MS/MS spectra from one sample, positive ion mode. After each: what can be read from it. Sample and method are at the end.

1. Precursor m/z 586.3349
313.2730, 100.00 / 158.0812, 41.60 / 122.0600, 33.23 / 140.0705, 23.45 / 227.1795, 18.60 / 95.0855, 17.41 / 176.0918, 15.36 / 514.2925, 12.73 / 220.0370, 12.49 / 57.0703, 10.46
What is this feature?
Likely formula C26H52NO11P ([M+H]+, ion C26H53NO11P+). RT 6.1 min.
Peak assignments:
  514.2925: C26H45NO7P+ loss of H8O4
  313.2730: C19H37O3+
  227.1795: C17H23+
  220.0370: C7H11NO5P+
  176.0918: C7H14NO4+
  158.0812: C7H12NO3+
  140.0705: C7H10NO2+
  122.0600: C7H8NO+
  95.0855: C7H11+
  57.0703: C4H9+

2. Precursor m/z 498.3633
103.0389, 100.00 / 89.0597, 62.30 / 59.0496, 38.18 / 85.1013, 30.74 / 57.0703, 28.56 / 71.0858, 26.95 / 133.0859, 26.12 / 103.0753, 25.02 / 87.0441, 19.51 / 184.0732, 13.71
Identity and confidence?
Tentatively CCCCCCCCCCOCCOCCOCCOCCOCCOCCOCC(=O)O or a related isomer (C24H48O9, [M+NH4]+). RT 6.2 min.
Peak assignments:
  184.0732: C9H12O4+•
  103.0753: C5H11O2+
  103.0389: C4H7O3+
  89.0597: C4H9O2+
  87.0441: C4H7O2+
  85.1013: C6H13+
  71.0858: C5H11+
  59.0496: C3H7O+
  57.0703: C4H9+
Chance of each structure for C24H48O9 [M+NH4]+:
  CCCCCCCCCCOCCOCCOCCOCCOCCOCCOCC(=O)O, p=57%
  something else, p=43%

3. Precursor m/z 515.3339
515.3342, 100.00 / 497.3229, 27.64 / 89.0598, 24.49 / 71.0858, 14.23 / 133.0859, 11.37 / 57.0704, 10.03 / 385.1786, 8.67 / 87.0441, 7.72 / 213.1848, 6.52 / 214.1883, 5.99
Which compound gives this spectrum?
Likely formula C29H48O6 ([M+Na]+, ion C29H48NaO6+). RT 6.3 min.
Peak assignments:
  515.3342: C29H48NaO6+ (precursor)
  497.3229: C29H46NaO5+ loss of H2O
  213.1848: C13H25O2+
  87.0441: C4H7O2+
  71.0858: C5H11+
  57.0704: C4H9+

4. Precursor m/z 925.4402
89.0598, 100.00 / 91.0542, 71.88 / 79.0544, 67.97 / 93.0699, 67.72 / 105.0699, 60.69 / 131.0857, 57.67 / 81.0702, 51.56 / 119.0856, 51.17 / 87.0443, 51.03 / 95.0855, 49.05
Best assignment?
Low-mass fragments fit 131.0857 C10H11+, 119.0856 C9H11+, 105.0699 C8H9+, 95.0855 C7H11+, 93.0699 C7H9+, 91.0542 C7H7+, 89.0598 C4H9O2+, 87.0443 C4H7O2+, 81.0702 C6H9+, 79.0544 C6H7+. RT 6.4 min.

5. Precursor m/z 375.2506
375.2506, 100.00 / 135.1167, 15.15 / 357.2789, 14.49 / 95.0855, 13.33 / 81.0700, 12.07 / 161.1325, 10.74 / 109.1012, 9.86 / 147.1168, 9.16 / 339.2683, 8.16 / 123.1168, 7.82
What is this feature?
Ion formula probably C23H35O4+. A better scan would help confirm this. RT 6.8 min.
Peak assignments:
  375.2506: C23H35O4+ (precursor)
  161.1325: C12H17+
  147.1168: C11H15+
  135.1167: C10H15+
  123.1168: C9H15+
  109.1012: C8H13+
  95.0855: C7H11+
  81.0700: C6H9+

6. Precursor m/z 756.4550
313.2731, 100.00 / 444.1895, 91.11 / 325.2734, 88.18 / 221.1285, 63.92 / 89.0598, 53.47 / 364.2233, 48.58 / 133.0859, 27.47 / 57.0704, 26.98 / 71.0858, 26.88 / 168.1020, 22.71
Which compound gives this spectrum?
Low-mass fragments fit 89.0598 C4H9O2+, 71.0858 C5H11+, 57.0704 C4H9+. RT 6.9 min.

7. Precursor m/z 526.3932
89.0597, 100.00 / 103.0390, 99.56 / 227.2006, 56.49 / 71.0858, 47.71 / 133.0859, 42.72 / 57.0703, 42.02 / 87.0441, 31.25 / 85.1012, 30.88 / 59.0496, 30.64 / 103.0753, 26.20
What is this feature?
Tentatively CCCCCCCCCCCCOCCOCCOCCOCCOCCOCCOCC(=O)O or a related isomer (C26H52O9, [M+NH4]+). RT 6.9 min.
Peak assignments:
  227.2006: C14H27O2+
  103.0753: C5H11O2+
  103.0390: C4H7O3+
  89.0597: C4H9O2+
  87.0441: C4H7O2+
  85.1012: C6H13+
  71.0858: C5H11+
  59.0496: C3H7O+
  57.0703: C4H9+
Chance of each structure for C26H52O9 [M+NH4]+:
  CCCCCCCCCCCCOCCOCCOCCOCCOCCOCCOCC(=O)O, p=59%
  CCCCCCCCOCCOCCOCCOCCOCCOCCOCC(=O)OC(C)(C)C, p=5%
  something else, p=36%

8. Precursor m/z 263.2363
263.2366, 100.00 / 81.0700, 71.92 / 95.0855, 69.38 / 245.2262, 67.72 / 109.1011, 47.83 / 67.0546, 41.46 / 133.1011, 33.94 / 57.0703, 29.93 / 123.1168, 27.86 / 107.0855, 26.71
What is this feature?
Composition C18H31O+; not identified further. Likely class: Fatty Acyls. RT 7.0 min.
Peak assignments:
  263.2366: C18H31O+ (precursor)
  245.2262: C18H29+ loss of H2O
  123.1168: C9H15+ loss of C9H16O
  109.1011: C8H13+ loss of C10H18O
  107.0855: C8H11+ loss of C10H20O
  95.0855: C7H11+ loss of C11H20O
  81.0700: C6H9+ loss of C12H22O
  67.0546: C5H7+ loss of C13H24O
  57.0703: C4H9+

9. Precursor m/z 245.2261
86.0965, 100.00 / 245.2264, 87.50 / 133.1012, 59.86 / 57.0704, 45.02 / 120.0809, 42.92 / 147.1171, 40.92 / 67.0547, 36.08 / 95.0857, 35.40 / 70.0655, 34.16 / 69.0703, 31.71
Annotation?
Low-mass fragments fit 147.1171 C11H15+, 95.0857 C7H11+, 69.0703 C5H9+, 67.0547 C5H7+, 57.0704 C4H9+. RT 7.0 min.

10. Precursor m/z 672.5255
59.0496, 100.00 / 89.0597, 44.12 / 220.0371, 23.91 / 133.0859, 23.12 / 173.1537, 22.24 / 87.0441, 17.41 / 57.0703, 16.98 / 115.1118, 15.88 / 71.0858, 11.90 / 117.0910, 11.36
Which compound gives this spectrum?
Likely formula C34H70O11 ([M+NH4]+, ion C34H74NO11+). RT 7.1 min.
Peak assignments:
  173.1537: C10H21O2+
  117.0910: C6H13O2+
  115.1118: C7H15O+
  89.0597: C4H9O2+
  87.0441: C4H7O2+
  71.0858: C5H11+
  59.0496: C3H7O+
  57.0703: C4H9+

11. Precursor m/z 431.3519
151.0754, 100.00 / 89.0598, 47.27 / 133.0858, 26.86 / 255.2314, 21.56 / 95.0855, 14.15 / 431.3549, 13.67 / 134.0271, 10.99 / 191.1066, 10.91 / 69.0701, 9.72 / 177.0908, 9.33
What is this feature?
Ion formula probably C28H47O3+. A better scan would help confirm this. RT 7.2 min.
Peak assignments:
  431.3549: C28H47O3+ (precursor)
  255.2314: C16H31O2+ loss of C12H16O
  191.1066: C12H15O2+
  177.0908: C11H13O2+
  151.0754: C9H11O2+
  95.0855: C7H11+
  69.0701: C5H9+
Chance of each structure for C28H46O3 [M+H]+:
  Cc1c(O)cc2c(c1C)OC(C)(CCCC(C)CCCC(C)CCC1OC1(C)C)CC2 (in silico), p=8%
  Cc1cc(O)c(C)c2c1OC(C)(CCCC(C)CCCC(C)CCC1OC1(C)C)CC2 (in silico), p=4%
  something else, p=88%

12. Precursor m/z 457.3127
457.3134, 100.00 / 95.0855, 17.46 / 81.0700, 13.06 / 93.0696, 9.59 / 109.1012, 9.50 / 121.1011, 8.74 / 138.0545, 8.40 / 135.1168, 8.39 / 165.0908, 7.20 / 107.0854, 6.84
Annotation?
Tentatively CCCCCCCCCCCC(=O)OCCOCCOCCOCCOCCOC or a related isomer (C23H46O7, [M+Na]+). Another ion of the same compound would help confirm this. RT 7.2 min.
Peak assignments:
  457.3134: C23H46NaO7+ (precursor)
  165.0908: C10H13O2+
  135.1168: C10H15+
  121.1011: C9H13+
  109.1012: C8H13+
  107.0854: C8H11+
  95.0855: C7H11+
  93.0696: C7H9+
  81.0700: C6H9+

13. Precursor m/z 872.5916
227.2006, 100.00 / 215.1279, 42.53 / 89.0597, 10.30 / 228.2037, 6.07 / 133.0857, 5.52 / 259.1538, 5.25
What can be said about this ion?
Likely formula C43H82O16 ([M+NH4]+, ion C43H86NO16+). RT 7.3 min.
Peak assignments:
  259.1538: C13H23O5+
  227.2006: C14H27O2+
  215.1279: C11H19O4+
  89.0597: C4H9O2+
Chance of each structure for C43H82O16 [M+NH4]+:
  CCCCCCCCCCCC(=O)OCCOCCOCCOCCOCCOCCOCCOCCOCCOCCOCCOC(=O)CCCCCCCC(=O)O (in silico), p=15%
  something else, p=85%

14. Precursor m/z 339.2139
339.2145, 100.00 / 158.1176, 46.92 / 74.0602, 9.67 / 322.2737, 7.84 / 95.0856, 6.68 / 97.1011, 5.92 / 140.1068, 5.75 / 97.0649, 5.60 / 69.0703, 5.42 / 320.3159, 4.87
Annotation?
Composition C17H32NaO5+; not identified further. Another ion of the same compound would help confirm this. RT 7.4 min.

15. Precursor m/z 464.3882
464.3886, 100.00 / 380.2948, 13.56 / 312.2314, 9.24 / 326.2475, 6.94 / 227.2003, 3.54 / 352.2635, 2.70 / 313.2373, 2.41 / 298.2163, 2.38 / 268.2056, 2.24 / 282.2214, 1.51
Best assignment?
Likely formula C32H49NO ([M+H]+, ion C32H50NO+). RT 7.7 min.
Peak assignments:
  464.3886: C32H50NO+ (precursor)
  380.2948: C26H38NO+ loss of C6H12
  352.2635: C24H34NO+ loss of C8H16
  326.2475: C22H32NO+ loss of C10H18
  312.2314: C21H30NO+ loss of C11H20
  298.2163: C20H28NO+ loss of C12H22
  282.2214: C20H28N+ loss of C12H22O
  268.2056: C19H26N+ loss of C13H24O

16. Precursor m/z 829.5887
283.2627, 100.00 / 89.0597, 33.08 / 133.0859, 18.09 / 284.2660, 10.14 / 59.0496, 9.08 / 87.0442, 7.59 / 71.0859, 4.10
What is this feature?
Tentatively CCCCCCCCCCCCCCCC(=O)OCCOCCOCCOCCOCCOCCOCCOCCOCCOCCOCCOCCOCCO or a related isomer (C42H84O15, [M+H]+). RT 7.8 min.
Peak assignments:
  283.2627: C18H35O2+
  89.0597: C4H9O2+
  87.0442: C4H7O2+
  71.0859: C5H11+
  59.0496: C3H7O+
Chance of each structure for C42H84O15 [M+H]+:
  CCCCCCCCCCCCCCCC(=O)OCCOCCOCCOCCOCCOCCOCCOCCOCCOCCOCCOCCOCCO, p=64%
  something else, p=36%

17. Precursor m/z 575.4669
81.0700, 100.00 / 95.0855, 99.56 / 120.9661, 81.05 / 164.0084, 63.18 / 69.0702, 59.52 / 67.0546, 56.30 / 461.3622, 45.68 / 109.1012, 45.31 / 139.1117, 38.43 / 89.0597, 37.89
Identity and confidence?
Ion formula probably C36H63O5+. RT 7.9 min.
Peak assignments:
  461.3622: C29H49O4+ loss of C7H14O
  139.1117: C9H15O+
  109.1012: C8H13+
  95.0855: C7H11+
  81.0700: C6H9+
  69.0702: C5H9+
  67.0546: C5H7+

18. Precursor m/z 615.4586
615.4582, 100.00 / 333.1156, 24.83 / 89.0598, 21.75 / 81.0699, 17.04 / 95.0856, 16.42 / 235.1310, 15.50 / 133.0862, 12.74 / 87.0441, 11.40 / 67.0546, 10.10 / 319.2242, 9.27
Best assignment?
Likely formula C36H64O6 ([M+Na]+, ion C36H64NaO6+). RT 7.9 min.
Peak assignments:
  615.4582: C36H64NaO6+ (precursor)
  319.2242: C18H32NaO3+
  235.1310: C12H20NaO3+
  95.0856: C7H11+
  87.0441: C4H7O2+
  81.0699: C6H9+
  67.0546: C5H7+

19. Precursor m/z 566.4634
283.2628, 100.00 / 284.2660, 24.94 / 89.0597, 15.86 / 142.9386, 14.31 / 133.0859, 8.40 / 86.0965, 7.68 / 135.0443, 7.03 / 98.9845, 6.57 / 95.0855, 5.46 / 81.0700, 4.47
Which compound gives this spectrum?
Tentatively CCCCCCCCCCCCCCCC(=O)OCCOCCOCCOCCOCCOCCOCC or a related isomer (C30H60O8, [M+NH4]+). RT 8.0 min.
Peak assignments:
  283.2628: C18H35O2+
  135.0443: C8H7O2+
  95.0855: C7H11+
  81.0700: C6H9+
Chance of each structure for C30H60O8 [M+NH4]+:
  CCCCCCCCCCCCCCCC(=O)OCCOCCOCCOCCOCCOCCOCC, p=59%
  something else, p=41%

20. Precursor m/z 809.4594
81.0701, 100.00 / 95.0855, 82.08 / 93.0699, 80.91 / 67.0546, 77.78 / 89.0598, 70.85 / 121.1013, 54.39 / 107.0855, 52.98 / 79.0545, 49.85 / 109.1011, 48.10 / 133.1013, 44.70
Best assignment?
Low-mass fragments fit 121.1013 C9H13+, 109.1011 C8H13+, 107.0855 C8H11+, 95.0855 C7H11+, 93.0699 C7H9+, 89.0598 C4H9O2+, 81.0701 C6H9+, 79.0545 C6H7+, 67.0546 C5H7+. RT 8.0 min.

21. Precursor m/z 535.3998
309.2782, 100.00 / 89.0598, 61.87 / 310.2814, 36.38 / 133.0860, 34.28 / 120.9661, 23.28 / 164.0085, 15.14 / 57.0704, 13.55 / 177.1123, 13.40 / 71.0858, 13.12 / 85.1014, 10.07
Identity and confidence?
Low-mass fragments fit 89.0598 C4H9O2+, 85.1014 C6H13+, 71.0858 C5H11+, 57.0704 C4H9+. RT 8.1 min.

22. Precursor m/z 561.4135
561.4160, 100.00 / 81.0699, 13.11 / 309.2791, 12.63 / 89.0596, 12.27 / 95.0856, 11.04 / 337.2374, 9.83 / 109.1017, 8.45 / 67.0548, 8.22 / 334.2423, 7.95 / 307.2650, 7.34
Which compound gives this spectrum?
Ion formula probably C34H57O6+. RT 8.1 min.
Peak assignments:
  561.4160: C34H57O6+ (precursor)
  337.2374: C20H33O4+
  309.2791: C20H37O2+
  109.1017: C8H13+
  95.0856: C7H11+
  81.0699: C6H9+
  67.0548: C5H7+

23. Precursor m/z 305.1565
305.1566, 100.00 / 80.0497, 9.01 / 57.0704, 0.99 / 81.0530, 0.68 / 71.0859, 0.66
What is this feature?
Composition C12H26NaO7+; not identified further. Another ion of the same compound would help confirm this. RT 8.1 min.

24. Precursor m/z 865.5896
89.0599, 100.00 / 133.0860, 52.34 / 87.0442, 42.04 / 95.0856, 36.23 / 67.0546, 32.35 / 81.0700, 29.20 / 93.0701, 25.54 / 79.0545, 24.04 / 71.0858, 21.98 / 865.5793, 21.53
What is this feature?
Likely formula C43H86O15 ([M+Na]+, ion C43H86NaO15+). Another ion of the same compound would help confirm this. RT 8.1 min.
Peak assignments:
  865.5793: C43H86NaO15+ (precursor)
  95.0856: C7H11+
  93.0701: C7H9+
  89.0599: C4H9O2+
  87.0442: C4H7O2+
  81.0700: C6H9+
  79.0545: C6H7+
  71.0858: C5H11+
  67.0546: C5H7+

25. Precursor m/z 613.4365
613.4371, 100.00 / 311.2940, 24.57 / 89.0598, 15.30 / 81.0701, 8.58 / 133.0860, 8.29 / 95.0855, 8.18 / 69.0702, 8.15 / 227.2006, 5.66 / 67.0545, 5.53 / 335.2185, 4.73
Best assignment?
Low-mass fragments fit 95.0855 C7H11+, 89.0598 C4H9O2+, 81.0701 C6H9+, 69.0702 C5H9+, 67.0545 C5H7+. RT 8.2 min.

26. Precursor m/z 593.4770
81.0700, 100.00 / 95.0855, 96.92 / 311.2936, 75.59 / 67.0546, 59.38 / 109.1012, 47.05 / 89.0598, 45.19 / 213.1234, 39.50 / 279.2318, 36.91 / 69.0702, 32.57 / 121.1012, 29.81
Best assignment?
Low-mass fragments fit 121.1012 C9H13+, 109.1012 C8H13+, 95.0855 C7H11+, 89.0598 C4H9O2+, 81.0700 C6H9+, 69.0702 C5H9+, 67.0546 C5H7+. RT 8.3 min.

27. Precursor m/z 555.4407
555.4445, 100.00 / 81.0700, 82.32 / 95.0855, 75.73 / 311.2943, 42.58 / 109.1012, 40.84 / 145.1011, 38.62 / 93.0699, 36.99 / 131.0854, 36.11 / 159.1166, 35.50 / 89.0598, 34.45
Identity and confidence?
Low-mass fragments fit 159.1166 C12H15+, 145.1011 C11H13+, 131.0854 C10H11+, 109.1012 C8H13+, 95.0855 C7H11+, 93.0699 C7H9+, 89.0598 C4H9O2+, 81.0700 C6H9+. RT 8.3 min.

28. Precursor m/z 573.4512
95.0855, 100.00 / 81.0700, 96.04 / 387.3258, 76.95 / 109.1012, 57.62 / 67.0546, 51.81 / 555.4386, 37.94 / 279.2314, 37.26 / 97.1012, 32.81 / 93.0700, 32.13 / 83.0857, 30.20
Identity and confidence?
Ion formula probably C33H65O5S+. Another ion of the same compound would help confirm this. RT 8.5 min.
Peak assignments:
  279.2314: C18H31O2+
  109.1012: C8H13+
  97.1012: C7H13+
  95.0855: C7H11+
  93.0700: C7H9+
  83.0857: C6H11+
  81.0700: C6H9+
  67.0546: C5H7+

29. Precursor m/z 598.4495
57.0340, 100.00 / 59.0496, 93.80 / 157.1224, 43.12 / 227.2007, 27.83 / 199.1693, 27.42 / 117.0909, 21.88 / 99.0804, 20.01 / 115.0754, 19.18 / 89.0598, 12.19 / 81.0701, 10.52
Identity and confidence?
Likely formula C30H60O10 ([M+NH4]+, ion C30H64NO10+). RT 8.6 min.
Peak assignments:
  227.2007: C14H27O2+
  199.1693: C12H23O2+
  157.1224: C9H17O2+
  117.0909: C6H13O2+
  115.0754: C6H11O2+
  99.0804: C6H11O+
  89.0598: C4H9O2+
  81.0701: C6H9+
  59.0496: C3H7O+
  57.0340: C3H5O+
Chance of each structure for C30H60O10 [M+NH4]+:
  C=CCOCC(C)OCC(C)OCC(C)OCC(C)OCC(C)OCC(C)OCC(C)OCC(C)OCC(C)O (in silico), p=7%
  C=CCOC(C)COC(C)COC(C)COC(C)COC(C)COC(C)COC(C)COC(C)COC(C)CO (in silico), p=4%
  something else, p=89%

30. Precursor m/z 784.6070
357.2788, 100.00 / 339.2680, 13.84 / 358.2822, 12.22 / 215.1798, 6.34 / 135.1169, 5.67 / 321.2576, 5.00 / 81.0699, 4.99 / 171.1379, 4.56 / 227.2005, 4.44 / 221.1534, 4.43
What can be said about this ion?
Ion formula probably C48H82NO7+. RT 8.6 min.
Peak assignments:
  357.2788: C24H37O2+
  339.2680: C24H35O+
  321.2576: C24H33+
  227.2005: C14H27O2+
  221.1534: C14H21O2+
  215.1798: C16H23+
  171.1379: C10H19O2+
  135.1169: C10H15+
  81.0699: C6H9+
Chance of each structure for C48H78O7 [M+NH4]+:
  CC(CCC(=O)O)C1CCC2C3C(O)CC4CC(OC(=O)CCC(C)C5CCC6C7CCC8CC(O)CCC8(C)C7CC(O)C56C)CCC4(C)C3CCC12C, p=15%
  CC(CCC(=O)OC1CCC2(C)C(C1)CC(O)C1C2CCC2(C)C(C(C)CCC(=O)O)CCC12)C1CCC2C3C(O)CC4CC(O)CCC4(C)C3CCC12C, p=12%
  CC(CCC(=O)OC(=O)CCC(C)C1CCC2C3C(O)CC4CC(O)CCC4(C)C3CCC12C)C1CCC2C3C(O)CC4CC(O)CCC4(C)C3CCC12C, p=3%
  something else, p=70%

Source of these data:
Sample origin: Homo sapiens
Mass spectrometer: Q Exactive
Study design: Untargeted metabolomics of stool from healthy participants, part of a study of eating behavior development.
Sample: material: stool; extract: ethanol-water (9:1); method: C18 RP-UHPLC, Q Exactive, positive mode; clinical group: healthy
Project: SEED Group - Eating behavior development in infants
